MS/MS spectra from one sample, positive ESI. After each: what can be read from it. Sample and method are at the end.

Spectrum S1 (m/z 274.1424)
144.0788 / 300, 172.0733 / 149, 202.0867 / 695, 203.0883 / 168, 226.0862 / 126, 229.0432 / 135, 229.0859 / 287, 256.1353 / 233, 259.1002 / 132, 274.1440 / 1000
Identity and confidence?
Tentative composition C16H20NO3+. RT = 43 s

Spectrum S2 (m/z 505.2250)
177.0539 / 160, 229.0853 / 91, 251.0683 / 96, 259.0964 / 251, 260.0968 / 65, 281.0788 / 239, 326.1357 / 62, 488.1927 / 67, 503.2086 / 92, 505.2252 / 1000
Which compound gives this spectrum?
Not annotated. RT = 104 s

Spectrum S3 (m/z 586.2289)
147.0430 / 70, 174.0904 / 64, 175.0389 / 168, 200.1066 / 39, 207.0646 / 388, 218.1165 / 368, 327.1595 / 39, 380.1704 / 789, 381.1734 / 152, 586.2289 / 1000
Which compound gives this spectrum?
Formula candidates: C30H36NO11+, score 0.28. RT = 157 s

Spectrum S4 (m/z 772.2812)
105.0328 / 303 [C7H5O+], 147.0445 / 46, 165.0899 / 113 [C10H13O2+], 175.0376 / 125 [C10H7O3+], 207.0652 / 342 [C11H11O4+], 224.1061 / 1000 [C15H14NO+], 225.1102 / 198, 226.1144 / 38, 242.1186 / 387, 243.1221 / 75
Best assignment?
Tentative composition C38H46NO16+. RT = 214 s

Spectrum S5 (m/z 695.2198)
207.0631 / 31, 313.0696 / 50 [C17H13O6+], 328.0933 / 32, 331.0799 / 111 [C17H15O7+], 356.0883 / 110 [C19H16O7+•], 374.0990 / 65, 389.1230 / 1000 [C20H21O8+], 390.1274 / 254, 391.1275 / 38, 695.2194 / 109 [precursor]
Annotation?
Tentative composition C32H39O17+. RT = 229 s.
Possible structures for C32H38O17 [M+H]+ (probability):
COc1ccc(-c2oc3cc(OC)c(OC)c(OC)c3c(=O)c2OC2OC(COC(=O)CC(C)(O)CC(=O)O)C(O)C(O)C2O)cc1OC 7%
COc1ccc(-c2oc3c(OC)c(OC)c(OC)c(OC)c3c(=O)c2OC2OC(COC(=O)CC(C)(O)CC(=O)O)C(O)C(O)C2O)cc1 3%
not listed 90%

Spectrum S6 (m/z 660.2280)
147.0429 / 189 [C9H7O2+], 163.1116 / 173 [C11H15O+], 175.0373 / 261 [C10H7O3+], 207.0632 / 914 [C11H11O4+], 215.1060 / 165 [C14H15O2+], 251.1270 / 182 [C14H19O4+], 274.1063 / 1000 [C15H16NO4+], 436.1594 / 286 [C21H26NO9+], 454.1714 / 219 [C21H28NO10+], 660.2238 / 372 [precursor]
Which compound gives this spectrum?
Tentative composition C32H38NO14+. RT = 231 s

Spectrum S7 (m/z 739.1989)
137.0587 / 134 [C8H9O2+], 145.0271 / 72 [C9H5O2+], 177.0540 / 359 [C10H9O3+], 178.0620 / 79, 207.0638 / 264 [C11H11O4+], 213.1262 / 72 [C15H17O+], 281.0778 / 156, 366.0775 / 88, 381.0935 / 1000, 382.1035 / 201
Annotation?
Tentative composition C38H36NaO14+. RT = 244 s

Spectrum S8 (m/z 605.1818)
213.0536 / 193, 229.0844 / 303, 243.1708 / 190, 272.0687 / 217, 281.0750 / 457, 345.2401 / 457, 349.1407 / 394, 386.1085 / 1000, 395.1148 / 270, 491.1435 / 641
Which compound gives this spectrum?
Neutral losses: C12H20O10 to 281.0750. RT = 327 s

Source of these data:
Organism or sample type: Citrus sinensis
Instrument: maXis 4G
Preparation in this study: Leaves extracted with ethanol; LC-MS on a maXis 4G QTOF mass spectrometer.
Method: maXis 4G LC-MS
Material: leaf
Extract: ethanol
Dataset: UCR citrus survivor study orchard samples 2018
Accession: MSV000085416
